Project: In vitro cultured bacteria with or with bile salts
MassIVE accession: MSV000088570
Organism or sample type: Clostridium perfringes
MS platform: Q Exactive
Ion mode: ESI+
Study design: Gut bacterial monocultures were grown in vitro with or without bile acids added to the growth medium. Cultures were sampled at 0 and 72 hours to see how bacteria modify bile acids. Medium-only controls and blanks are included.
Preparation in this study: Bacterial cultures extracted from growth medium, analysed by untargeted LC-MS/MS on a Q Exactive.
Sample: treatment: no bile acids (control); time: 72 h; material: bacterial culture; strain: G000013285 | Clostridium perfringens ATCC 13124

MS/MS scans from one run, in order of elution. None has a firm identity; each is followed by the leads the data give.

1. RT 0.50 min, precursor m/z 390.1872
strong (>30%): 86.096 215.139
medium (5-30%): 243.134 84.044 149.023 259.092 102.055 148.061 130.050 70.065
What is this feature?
[M+H]+ of C16H27N3O8; a weak lead is Leu-Glu-Glu, CC(C)CC(N)C(=O)NC(CCC(=O)O)C(=O)NC(CCC(=O)O)C(=O)O or something close to it. Estimated probability 0.52.
Peak formulas, by exact mass: m/z 70.065 C4H8N+; m/z 84.044 C4H6NO+; m/z 86.096 C5H12N+; m/z 102.055 C4H8NO2+; m/z 130.050 C5H8NO3+; m/z 148.061 C5H10NO4+; m/z 149.023 C8H5O3+; m/z 215.139 C10H19N2O3+; m/z 243.134 C11H19N2O4+; m/z 259.092 C10H15N2O6+
Ranked candidates for C16H27N3O8 [M+H]+: Leu-Glu-Glu, CC(C)CC(N)C(=O)NC(CCC(=O)O)C(=O)NC(CCC(=O)O)C(=O)O: 0.40; Ile-Glu-Glu, CCC(C)C(N)C(=O)NC(CCC(=O)O)C(=O)NC(CCC(=O)O)C(=O)O: 0.06; not listed: 0.54

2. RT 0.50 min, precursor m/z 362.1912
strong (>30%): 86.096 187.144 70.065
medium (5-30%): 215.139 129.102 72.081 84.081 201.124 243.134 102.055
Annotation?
[M+H]+ of C15H27N3O7; a weak lead is Leu-Thr-Glu, CC(C)CC(N)C(=O)NC(C(=O)NC(CCC(=O)O)C(=O)O)C(C)O or something close to it. Estimated probability 0.51.
Peak formulas, by exact mass: m/z 70.065 C4H8N+; m/z 72.081 C4H10N+; m/z 84.081 C5H10N+; m/z 86.096 C5H12N+; m/z 102.055 C4H8NO2+; m/z 129.102 C6H13N2O+; m/z 187.144 C9H19N2O2+; m/z 201.124 C9H17N2O3+; m/z 215.139 C10H19N2O3+; m/z 243.134 C11H19N2O4+
Ranked candidates for C15H27N3O7 [M+H]+: Leu-Glu-Thr, CC(C)CC(N)C(=O)NC(CCC(=O)O)C(=O)NC(C(=O)O)C(C)O: 0.09; Ile-Glu-Thr, CCC(C)C(N)C(=O)NC(CCC(=O)O)C(=O)NC(C(=O)O)C(C)O: 0.05; Leu-Thr-Glu, CC(C)CC(N)C(=O)NC(C(=O)NC(CCC(=O)O)C(=O)O)C(C)O: 0.04; not listed: 0.82

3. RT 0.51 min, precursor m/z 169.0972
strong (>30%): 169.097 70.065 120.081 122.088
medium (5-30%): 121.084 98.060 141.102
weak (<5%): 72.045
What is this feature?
C8H13N2O2+; most likely C8H12N2O2 as [M+H]+. No structure assigned.

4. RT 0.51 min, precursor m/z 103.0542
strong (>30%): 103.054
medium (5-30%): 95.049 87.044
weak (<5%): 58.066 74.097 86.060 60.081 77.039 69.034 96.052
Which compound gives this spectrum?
The ion is C8H7+. Another ion of the same compound would help confirm this.

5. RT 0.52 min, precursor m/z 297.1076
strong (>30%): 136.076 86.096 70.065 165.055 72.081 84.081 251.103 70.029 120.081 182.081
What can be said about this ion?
C13H17N2O6+; most likely C13H16N2O6 as [M+H]+. No structure assigned. This scan alone may not settle the call. Estimated probability 0.76.
Peak formulas, by exact mass: m/z 70.029 C3H4NO+; m/z 70.065 C4H8N+; m/z 72.081 C4H10N+; m/z 84.081 C5H10N+; m/z 86.096 C5H12N+; m/z 120.081 C8H10N+; m/z 136.076 C8H10NO+; m/z 165.055 C9H9O3+; m/z 182.081 C9H12NO3+; m/z 251.103 C12H15N2O4+
Ranked candidates for C13H16N2O6 [M+H]+: NC(CC(=O)NC(Cc1ccc(O)cc1)C(=O)O)C(=O)O: 0.43; Aspartyltyrosine, NC(CC(=O)O)C(=O)NC(Cc1ccc(O)cc1)C(=O)O: 0.06; not listed: 0.51

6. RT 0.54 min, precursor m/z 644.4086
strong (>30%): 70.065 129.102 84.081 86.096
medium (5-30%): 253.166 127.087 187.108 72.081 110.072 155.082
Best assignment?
Low-mass fragments fit 155.082 C7H11N2O2+, 129.102 C6H13N2O+, 127.087 C6H11N2O+, 86.096 C5H12N+, 84.081 C5H10N+, 72.081 C4H10N+, 70.065 C4H8N+. Possible markers: 86.096 (leucine or isoleucine immonium), 84.081 (lysine or pipecolate immonium), 70.065 (proline immonium).

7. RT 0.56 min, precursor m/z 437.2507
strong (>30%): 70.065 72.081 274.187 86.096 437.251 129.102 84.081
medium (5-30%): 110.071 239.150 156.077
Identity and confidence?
[M+H]+ of C20H32N6O5; a weak lead is Val-Arg-Tyr, CC(C)C(N)C(=O)NC(CCCN=C(N)N)C(=O)NC(Cc1ccc(O)cc1)C(=O)O or something close to it. Estimated probability 0.51.
Peak formulas, by exact mass: m/z 70.065 C4H8N+; m/z 72.081 C4H10N+; m/z 84.081 C5H10N+; m/z 86.096 C5H12N+; m/z 110.071 C5H8N3+; m/z 129.102 C6H13N2O+; m/z 156.077 C6H10N3O2+; m/z 239.150 C11H19N4O2+; m/z 274.187 C11H24N5O3+; m/z 437.251 precursor
Ranked candidates for C20H32N6O5 [M+H]+: Val-Arg-Tyr, CC(C)C(N)C(=O)NC(CCCN=C(N)N)C(=O)NC(Cc1ccc(O)cc1)C(=O)O: 0.38; not listed: 0.62

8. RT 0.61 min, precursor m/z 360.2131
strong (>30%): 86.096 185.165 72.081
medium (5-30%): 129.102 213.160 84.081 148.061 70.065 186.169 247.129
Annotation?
[M+H]+ of C16H29N3O6; a weak lead is Leu-Val-Glu, CC(C)CC(N)C(=O)NC(C(=O)NC(CCC(=O)O)C(=O)O)C(C)C or something close to it. Likely class: Polypeptides. Estimated probability 0.51.
Peak formulas, by exact mass: m/z 70.065 C4H8N+; m/z 72.081 C4H10N+; m/z 84.081 C5H10N+; m/z 86.096 C5H12N+; m/z 129.102 C6H13N2O+; m/z 148.061 C5H10NO4+; m/z 185.165 C10H21N2O+; m/z 213.160 C11H21N2O2+; m/z 247.129 C10H19N2O5+
Ranked candidates for C16H29N3O6 [M+H]+: Val-Ile-Glu, CCC(C)C(NC(=O)C(N)C(C)C)C(=O)NC(CCC(=O)O)C(=O)O: 0.06; Leu-Val-Glu, CC(C)CC(N)C(=O)NC(C(=O)NC(CCC(=O)O)C(=O)O)C(C)C: 0.04; Ile-Val-Glu, CCC(C)C(N)C(=O)NC(C(=O)NC(CCC(=O)O)C(=O)O)C(C)C: 0.04; not listed: 0.86

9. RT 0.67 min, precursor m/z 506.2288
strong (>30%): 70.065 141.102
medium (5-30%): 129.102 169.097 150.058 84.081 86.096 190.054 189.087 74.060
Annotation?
Best ion formula, uncertain: C20H36N5O8S+. Estimated probability 0.53.
Peak formulas, by exact mass: m/z 70.065 C4H8N+; m/z 74.060 C3H8NO+; m/z 84.081 C5H10N+; m/z 86.096 C5H12N+; m/z 129.102 C6H13N2O+; m/z 141.102 C7H13N2O+; m/z 150.058 C5H12NO2S+; m/z 169.097 C8H13N2O2+; m/z 189.087 C7H13N2O4+; m/z 190.054 C7H12NO3S+
Ranked candidates for C20H35N5O8S [M+H]+: CSCCC(NC(=O)C(NC(=O)C(CO)NC(=O)C1CCCN1C(=O)C(C)N)C(C)O)C(=O)O (in silico): 0.10; not listed: 0.90

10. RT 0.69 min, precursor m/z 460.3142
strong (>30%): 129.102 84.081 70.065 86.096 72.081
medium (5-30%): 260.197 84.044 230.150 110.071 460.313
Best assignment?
C21H42N5O6+; most likely C21H41N5O6 as [M+H]+. No structure assigned. Estimated probability 0.79.
Peak formulas, by exact mass: m/z 70.065 C4H8N+; m/z 72.081 C4H10N+; m/z 84.044 C4H6NO+; m/z 84.081 C5H10N+; m/z 86.096 C5H12N+; m/z 110.071 C5H8N3+; m/z 129.102 C6H13N2O+; m/z 230.150 C10H20N3O3+; m/z 260.197 C12H26N3O3+; m/z 460.313 precursor

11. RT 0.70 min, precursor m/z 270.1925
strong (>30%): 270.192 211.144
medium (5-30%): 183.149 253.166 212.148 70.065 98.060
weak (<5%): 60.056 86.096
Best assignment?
[M+H]+ of C12H23N5O2; a weak lead is cyclo(L-Leu-Arg), CC(C)CC1NC(=O)C(CCCNC(=N)N)NC1=O or something close to it. Estimated probability 0.51.
Peak formulas, by exact mass: m/z 70.065 C4H8N+; m/z 86.096 C5H12N+; m/z 98.060 C5H8NO+; m/z 183.149 C10H19N2O+; m/z 211.144 C11H19N2O2+; m/z 253.166 C12H21N4O2+; m/z 270.192 precursor
Ranked candidates for C12H23N5O2 [M+H]+: cyclo(L-Leu-Arg), CC(C)CC1NC(=O)C(CCCNC(=N)N)NC1=O: 0.36; CCC(C)C1NC(=O)C(CCCNC(=N)N)NC1=O (in silico): 0.08; not listed: 0.56

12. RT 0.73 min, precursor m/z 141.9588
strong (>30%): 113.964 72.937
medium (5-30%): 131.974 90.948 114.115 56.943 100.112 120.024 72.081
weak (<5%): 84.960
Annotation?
Reads as inorganic or metal-containing ion. Estimated probability 0.80.

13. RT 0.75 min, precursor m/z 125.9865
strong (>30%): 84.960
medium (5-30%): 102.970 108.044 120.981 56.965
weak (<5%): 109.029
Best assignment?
Probably not a sample metabolite as such: calcium adduct ion, CaC3H4NO2+. Estimated probability 0.65.

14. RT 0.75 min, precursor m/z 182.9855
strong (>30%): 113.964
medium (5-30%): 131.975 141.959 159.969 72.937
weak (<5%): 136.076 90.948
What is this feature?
Reads as inorganic or metal-containing ion. Estimated probability 0.80.

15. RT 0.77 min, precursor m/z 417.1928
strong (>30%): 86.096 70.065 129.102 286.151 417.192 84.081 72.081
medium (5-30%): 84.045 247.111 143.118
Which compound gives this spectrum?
Low-mass fragments fit 143.118 C7H15N2O+, 129.102 C6H13N2O+, 86.096 C5H12N+, 84.081 C5H10N+, 84.045 C4H6NO+, 72.081 C4H10N+, 70.065 C4H8N+. Possible markers: 86.096 (leucine or isoleucine immonium), 84.081 (lysine or pipecolate immonium), 84.045 (glutamate or glutamine fragment). Formula candidates: C24H25N4O3+ 0.42.
